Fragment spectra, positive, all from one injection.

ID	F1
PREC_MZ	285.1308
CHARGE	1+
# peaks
55.0545|8.8 C4H7+;57.0699|6.6 C4H9+;59.9303|10.4;67.0543|15.9 C5H7+;69.0699|9.4 C5H9+;
79.0540|10.0 C6H7+;81.0699|16.6 C6H9+;83.0854|6.3 C6H11+;84.9594|12.3;91.0542|15.2 C7H7+;
93.0698|10.7 C7H9+;95.0493|7.5 C6H7O+;95.0855|12.9 C7H11+;105.0695|6.6 C8H9+;109.1014|9.6 C8H13+;
119.0858|7.1 C9H11+;121.0650|17.9 C8H9O+;123.0418|100.0 C5H8NaO2+;125.0211|10.6 C4H6NaO3+;137.0583|14.0 C6H10NaO2+;
161.0600|49.7 C10H9O2+;178.9652|6.5;179.0700|14.7 C10H11O3+;197.0791|28.1 C8H14NaO4+ (loss of C4H8O2);208.9837|15.7;
211.0944|39.0 C9H16NaO4+ (loss of C3H6O2);252.9740|9.5;285.1318|46.7 precursor
Annotation: Tentative composition C12H22NaO6+. A better scan would help confirm this. RT = 4.9 min Collision energy 60.

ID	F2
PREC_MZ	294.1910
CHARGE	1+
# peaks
55.9345|16.4;59.0354|12.5;59.0494|33.7 C3H7O+;69.0340|10.3 C4H5O+;74.9525|13.6;
84.9600|16.4;91.0700|12.0;101.0603|35.9 C5H9O2+;121.1016|45.5 C9H13+;123.0805|100.0 C8H11O+
Annotation: Tentative composition C13H28NO6+. The call may need more than this one scan. RT = 5.0 min Collision energy 60.

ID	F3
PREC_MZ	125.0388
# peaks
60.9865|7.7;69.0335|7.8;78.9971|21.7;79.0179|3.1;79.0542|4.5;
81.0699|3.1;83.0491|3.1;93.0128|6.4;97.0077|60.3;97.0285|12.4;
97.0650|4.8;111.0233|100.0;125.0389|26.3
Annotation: Reads as aluminium adduct ion (AlC2H10O4+). RT = 4.9 min Collision energy 60.

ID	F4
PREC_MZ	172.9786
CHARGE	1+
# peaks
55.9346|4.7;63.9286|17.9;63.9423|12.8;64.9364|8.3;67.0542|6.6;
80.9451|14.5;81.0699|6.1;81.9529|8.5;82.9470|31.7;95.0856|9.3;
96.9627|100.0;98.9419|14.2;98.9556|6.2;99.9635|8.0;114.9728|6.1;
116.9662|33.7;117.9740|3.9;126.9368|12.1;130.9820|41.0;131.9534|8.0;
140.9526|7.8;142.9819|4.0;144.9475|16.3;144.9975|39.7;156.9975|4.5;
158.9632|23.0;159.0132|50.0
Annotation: Reads as inorganic or metal-containing ion. RT = 5.0 min Collision energy 60.

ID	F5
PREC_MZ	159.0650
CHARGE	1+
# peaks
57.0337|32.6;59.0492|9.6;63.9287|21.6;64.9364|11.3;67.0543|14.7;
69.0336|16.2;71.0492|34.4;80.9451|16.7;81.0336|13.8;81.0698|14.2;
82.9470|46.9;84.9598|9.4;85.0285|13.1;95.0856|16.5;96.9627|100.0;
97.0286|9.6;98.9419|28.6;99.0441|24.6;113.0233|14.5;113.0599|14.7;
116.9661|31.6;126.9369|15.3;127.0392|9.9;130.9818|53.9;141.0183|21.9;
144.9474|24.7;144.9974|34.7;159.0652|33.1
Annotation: Tentative composition C7H11O4+. May be an in-source fragment. Some main peaks are unassigned, so the spectrum may be mixed. RT = 5.0 min Collision energy 60.

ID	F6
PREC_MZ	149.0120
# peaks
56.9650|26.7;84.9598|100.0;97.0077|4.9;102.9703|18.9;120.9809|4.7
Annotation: Reads as calcium adduct ion (CaC3H9O4+). RT = 4.9 min Collision energy 60.

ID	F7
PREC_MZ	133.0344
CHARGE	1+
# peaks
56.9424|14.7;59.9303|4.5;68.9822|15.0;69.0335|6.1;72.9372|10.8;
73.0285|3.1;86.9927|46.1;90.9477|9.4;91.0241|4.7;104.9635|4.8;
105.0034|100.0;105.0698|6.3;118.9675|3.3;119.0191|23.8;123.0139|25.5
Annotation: Reads as magnesium adduct ion (MgC3H9O4+). RT = 5.0 min Collision energy 60.

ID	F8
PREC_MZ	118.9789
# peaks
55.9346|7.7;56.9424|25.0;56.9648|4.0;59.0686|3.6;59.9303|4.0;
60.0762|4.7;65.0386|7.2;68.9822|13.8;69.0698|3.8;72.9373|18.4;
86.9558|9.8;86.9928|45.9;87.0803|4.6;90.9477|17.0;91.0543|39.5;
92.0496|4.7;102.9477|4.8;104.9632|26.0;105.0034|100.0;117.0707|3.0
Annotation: Precursor loses C2H4 to 90.9477, C2H6O to 72.9373. Formula: undetermined. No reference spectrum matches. RT = 5.0 min Collision energy 60.

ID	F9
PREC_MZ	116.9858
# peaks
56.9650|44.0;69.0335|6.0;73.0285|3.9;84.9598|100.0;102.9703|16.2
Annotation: Reads as inorganic or metal-containing ion. RT = 5.0 min Collision energy 60.

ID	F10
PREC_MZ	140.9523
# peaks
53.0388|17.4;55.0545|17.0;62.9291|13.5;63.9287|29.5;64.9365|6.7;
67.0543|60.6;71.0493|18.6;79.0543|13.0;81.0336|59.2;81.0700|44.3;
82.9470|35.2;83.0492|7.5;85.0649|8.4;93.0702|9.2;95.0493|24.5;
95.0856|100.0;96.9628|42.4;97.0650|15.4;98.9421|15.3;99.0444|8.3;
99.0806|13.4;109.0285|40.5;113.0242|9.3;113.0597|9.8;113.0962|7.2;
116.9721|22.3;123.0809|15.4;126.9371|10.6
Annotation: Precursor loses C2H2O to 98.9421, CO2 to 96.9628. Formula: undetermined. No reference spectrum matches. RT = 4.9 min Collision energy 60.

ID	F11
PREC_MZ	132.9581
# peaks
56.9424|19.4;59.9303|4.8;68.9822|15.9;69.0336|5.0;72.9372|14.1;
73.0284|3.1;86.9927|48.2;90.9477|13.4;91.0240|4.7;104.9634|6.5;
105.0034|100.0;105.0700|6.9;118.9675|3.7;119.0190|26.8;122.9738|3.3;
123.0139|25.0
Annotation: Formula: undetermined. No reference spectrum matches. The spectrum may be mixed. RT = 4.9 min Collision energy 60.

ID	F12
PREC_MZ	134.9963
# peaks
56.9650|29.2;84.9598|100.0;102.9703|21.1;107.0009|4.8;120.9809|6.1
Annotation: Reads as calcium adduct ion (CaC2H7O4+). RT = 4.9 min Collision energy 60.

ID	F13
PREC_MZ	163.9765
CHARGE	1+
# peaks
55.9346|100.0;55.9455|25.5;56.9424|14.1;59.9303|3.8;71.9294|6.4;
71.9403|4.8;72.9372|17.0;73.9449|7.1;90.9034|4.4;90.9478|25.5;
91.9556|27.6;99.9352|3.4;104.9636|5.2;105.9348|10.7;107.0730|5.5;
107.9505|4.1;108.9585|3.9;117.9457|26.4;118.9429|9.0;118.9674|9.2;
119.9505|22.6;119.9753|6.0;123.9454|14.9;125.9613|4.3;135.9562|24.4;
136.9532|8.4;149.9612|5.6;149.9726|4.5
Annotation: Reads as inorganic or metal-containing ion. RT = 5.0 min Collision energy 60.

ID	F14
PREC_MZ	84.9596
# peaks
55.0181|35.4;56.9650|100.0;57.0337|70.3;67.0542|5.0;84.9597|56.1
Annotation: Reads as inorganic or metal-containing ion. The spectrum may be mixed. RT = 5.0 min Collision energy 60.

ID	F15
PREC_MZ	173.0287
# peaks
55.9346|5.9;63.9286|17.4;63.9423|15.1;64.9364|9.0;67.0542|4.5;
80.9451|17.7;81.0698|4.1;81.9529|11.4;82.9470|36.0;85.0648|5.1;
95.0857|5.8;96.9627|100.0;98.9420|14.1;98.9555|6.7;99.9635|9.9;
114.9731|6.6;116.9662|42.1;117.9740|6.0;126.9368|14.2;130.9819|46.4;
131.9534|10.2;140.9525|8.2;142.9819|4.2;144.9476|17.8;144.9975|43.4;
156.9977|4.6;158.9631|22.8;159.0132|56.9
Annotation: Reads as inorganic or metal-containing ion. The spectrum may be mixed. RT = 4.9 min Collision energy 60.

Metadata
Acquired on: Thermo Q Exactive Orbitrap
Run details: run type: pooled QC; method: positive mode, data-dependent top5 MS2; chromatography: Reversed phase; ACQUITY UPLC BEH C18 (100 x 2.1mm,1.7um); material: Plant
Project: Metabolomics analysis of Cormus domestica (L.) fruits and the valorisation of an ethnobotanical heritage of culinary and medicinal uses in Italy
